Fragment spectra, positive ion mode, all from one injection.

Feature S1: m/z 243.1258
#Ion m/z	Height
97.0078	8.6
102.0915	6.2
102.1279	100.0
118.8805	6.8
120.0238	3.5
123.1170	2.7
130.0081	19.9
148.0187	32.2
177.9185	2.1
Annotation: Small ions: 102.1279 C6H16N+, 102.0915 C5H12NO+. No formula scored well. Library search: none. Retention time: 40 s.

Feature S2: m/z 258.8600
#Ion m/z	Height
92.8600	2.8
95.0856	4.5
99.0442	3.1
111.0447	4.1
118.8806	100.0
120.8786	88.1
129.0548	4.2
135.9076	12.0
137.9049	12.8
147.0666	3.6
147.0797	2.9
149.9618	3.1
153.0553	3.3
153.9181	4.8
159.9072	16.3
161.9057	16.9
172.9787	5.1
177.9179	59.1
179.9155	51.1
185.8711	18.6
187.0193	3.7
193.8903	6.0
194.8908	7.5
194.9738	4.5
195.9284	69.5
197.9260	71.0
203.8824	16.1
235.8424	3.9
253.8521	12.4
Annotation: Likely inorganic or metal-containing ion. (p = 0.65). Retention time: 40 s.

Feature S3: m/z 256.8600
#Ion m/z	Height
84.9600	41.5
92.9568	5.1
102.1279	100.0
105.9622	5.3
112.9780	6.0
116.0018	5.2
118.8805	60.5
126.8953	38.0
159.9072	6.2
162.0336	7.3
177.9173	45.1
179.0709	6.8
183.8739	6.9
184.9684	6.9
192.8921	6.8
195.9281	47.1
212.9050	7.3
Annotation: Likely inorganic or metal-containing ion. (p = 0.65). Retention time: 43 s.

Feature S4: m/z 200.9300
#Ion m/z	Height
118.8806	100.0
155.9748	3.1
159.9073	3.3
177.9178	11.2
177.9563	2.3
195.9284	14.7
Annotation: Likely inorganic or metal-containing ion. (p = 0.80). Retention time: 43 s.

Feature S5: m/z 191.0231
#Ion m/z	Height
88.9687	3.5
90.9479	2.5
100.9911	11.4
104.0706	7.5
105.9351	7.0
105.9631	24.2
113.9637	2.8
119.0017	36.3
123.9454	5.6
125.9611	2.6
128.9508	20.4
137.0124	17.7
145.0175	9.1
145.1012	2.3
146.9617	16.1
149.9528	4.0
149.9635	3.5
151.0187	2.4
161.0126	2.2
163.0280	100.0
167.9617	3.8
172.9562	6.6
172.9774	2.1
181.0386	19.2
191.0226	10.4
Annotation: Likely metal adduct ion. (p = 0.63). Retention time: 51 s.

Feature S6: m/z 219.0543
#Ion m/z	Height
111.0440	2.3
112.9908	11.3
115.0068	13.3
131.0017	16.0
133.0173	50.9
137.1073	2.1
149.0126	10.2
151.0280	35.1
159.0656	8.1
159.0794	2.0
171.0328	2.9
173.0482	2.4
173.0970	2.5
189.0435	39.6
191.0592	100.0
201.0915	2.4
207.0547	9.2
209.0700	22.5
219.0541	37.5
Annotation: Likely calcium adduct ion: CaC7H15O5+. (p = 0.96). Retention time: 111 s.

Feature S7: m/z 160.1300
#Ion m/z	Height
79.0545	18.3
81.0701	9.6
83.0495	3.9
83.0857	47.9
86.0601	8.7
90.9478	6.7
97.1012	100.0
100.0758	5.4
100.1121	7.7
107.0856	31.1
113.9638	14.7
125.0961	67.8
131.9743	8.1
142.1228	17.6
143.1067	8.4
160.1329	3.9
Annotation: Small ions: 100.0758 C5H10NO+, 86.0601 C4H8NO+. No formula scored well. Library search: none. Retention time: 189 s.

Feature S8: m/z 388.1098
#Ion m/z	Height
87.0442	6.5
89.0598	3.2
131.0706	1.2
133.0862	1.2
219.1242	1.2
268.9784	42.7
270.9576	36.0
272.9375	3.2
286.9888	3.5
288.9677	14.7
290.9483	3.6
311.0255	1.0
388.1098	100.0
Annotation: Small ions: 89.0598 C4H9O2+, 87.0442 C4H7O2+. No formula scored well. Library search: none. Retention time: 190 s.

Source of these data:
Source given for the study: environmental samples
Instrument: Q Exactive
Preparation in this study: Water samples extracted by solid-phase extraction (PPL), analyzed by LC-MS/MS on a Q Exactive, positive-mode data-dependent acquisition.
Extract: solid-phase extraction (PPL)
Setting: coral reef, Moorea
Material: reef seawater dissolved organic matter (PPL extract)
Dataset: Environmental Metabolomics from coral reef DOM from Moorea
